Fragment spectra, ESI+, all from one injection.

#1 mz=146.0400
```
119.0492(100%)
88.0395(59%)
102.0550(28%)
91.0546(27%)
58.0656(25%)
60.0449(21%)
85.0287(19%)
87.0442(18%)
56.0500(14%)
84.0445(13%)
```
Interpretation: By mass alone: 87.0442 C4H7O2+, 85.0287 C4H5O2+, 84.0445 C4H6NO+, 60.0449 C2H6NO+, 58.0656 C3H8N+, 56.0500 C3H6N+. Elutes at 0.5 min.

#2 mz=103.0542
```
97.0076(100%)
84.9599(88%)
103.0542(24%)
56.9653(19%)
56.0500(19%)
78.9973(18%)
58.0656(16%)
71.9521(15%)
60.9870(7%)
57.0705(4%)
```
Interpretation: No annotation. Elutes at 1.0 min.

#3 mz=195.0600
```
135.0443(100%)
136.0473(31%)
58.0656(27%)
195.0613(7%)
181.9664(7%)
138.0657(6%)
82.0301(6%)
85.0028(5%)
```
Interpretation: Unassigned. Elutes at 1.2 min.

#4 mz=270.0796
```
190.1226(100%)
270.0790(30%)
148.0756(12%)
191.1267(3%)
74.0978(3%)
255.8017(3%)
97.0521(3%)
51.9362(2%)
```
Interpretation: Precursor loses SO3 to 190.1226. Formula candidates: C12H16NO4S+ 0.81. Top candidate: [M+H]+ of C12H15NO4S. Assuming C12H16NO4S+: assigned ions: 190.1226 C12H16NO+, 148.0756 C9H10NO+. Elutes at 2.5 min.

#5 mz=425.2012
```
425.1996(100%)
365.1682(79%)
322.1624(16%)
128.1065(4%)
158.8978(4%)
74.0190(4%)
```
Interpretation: Formula candidates: C23H29N4O2S+ 0.18. Elutes at 3.0 min.

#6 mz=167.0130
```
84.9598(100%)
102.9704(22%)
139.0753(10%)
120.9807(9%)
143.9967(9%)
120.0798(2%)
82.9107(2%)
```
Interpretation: Reads as inorganic or metal-containing ion. Elutes at 3.2 min.

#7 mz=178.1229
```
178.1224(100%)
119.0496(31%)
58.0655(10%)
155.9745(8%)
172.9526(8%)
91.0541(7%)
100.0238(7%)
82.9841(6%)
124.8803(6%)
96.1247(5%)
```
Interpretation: The ion is C11H16NO+. Elutes at 4.6 min.

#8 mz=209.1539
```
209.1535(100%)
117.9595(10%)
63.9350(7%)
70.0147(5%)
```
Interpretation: Tentative composition C13H21O2+. Elutes at 5.2 min.

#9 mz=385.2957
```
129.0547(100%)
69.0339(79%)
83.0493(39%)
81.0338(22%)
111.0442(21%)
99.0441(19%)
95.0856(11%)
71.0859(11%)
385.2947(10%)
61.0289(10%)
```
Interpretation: Tentatively Span 40, CCCCCCCCCCCCCCCC(=O)OCC(O)C1OCC(O)C1O or a related isomer (C22H42O6, [M+H-H2O]+). Likely class: Fatty Acyls. Elutes at 7.3 min.
Peaks:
- 61.0289: C2H5O2+
- 69.0339: C4H5O+
- 71.0859: C5H11+
- 81.0338: C5H5O+
- 83.0493: C5H7O+
- 95.0856: C7H11+
- 99.0441: C5H7O2+
- 111.0442: C6H7O2+
- 129.0547: C6H9O3+
- 385.2947: C22H41O5+ (precursor)
Structure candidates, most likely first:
- 0.64 Span 40, CCCCCCCCCCCCCCCC(=O)OCC(O)C1OCC(O)C1O as [M+H-H2O]+
- 0.18 CCCCCCCCCCCCCCCC(=O)OC1COC2C(O)COC12 as [M+H]+
- 0.18 not listed

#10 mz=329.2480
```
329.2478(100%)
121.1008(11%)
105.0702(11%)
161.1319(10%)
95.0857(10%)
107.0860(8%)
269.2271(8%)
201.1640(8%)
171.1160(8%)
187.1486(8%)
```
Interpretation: Tentatively the lipid FA 22:5;O (C22H34O3, [M+H-H2O]+). Elutes at 7.7 min.
Peaks:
- 95.0857: C7H11+
- 105.0702: C8H9+
- 107.0860: C8H11+
- 121.1008: C9H13+
- 161.1319: C12H17+
- 171.1160: C13H15+
- 187.1486: C14H19+
- 201.1640: C15H21+
- 269.2271: C20H29+ (C2H4O2 lost)
- 329.2478: C22H33O2+ (precursor)

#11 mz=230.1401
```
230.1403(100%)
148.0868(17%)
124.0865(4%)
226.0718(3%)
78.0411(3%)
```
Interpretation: Ion C12H16N5+, likely [M+H]+ of C12H15N5; structure open. Elutes at 9.1 min.
Peaks:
- 124.0865: C6H10N3+
- 148.0868: C8H10N3+ (C4H6N2 lost)
- 230.1403: C12H16N5+ (precursor)

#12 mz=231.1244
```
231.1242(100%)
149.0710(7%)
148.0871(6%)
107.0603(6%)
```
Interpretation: Tentative composition C12H15N4O+. Elutes at 11.7 min.
Peaks:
- 107.0603: C6H7N2+
- 148.0871: C8H10N3+ (C4H5NO lost)
- 149.0710: C8H9N2O+ (C4H6N2 lost)
- 231.1242: C12H15N4O+ (precursor)

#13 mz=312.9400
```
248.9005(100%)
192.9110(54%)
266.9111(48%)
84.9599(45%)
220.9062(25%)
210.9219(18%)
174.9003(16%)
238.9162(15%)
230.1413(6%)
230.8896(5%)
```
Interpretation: Reads as inorganic or metal-containing ion. Elutes at 12.0 min.

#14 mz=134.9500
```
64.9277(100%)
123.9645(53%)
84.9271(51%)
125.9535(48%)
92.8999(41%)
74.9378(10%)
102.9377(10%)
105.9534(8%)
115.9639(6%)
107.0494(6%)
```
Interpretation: Reads as inorganic or metal-containing ion. Elutes at 12.0 min.

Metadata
Source: Mus musculus
MS platform: Q Exactive
Preparation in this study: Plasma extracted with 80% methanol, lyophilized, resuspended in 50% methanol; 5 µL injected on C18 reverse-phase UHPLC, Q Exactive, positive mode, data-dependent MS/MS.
Latitude and longitude as deposited: 40.10 N, 107.25 W
Setting: normal light:dark cycle
Time: day 64
Social defeat: no (home cage control)
Method: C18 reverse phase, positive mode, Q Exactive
Material: blood plasma
Strain: C57BL/6N
Treatment: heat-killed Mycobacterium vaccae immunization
Study: ONR Primary - plasma
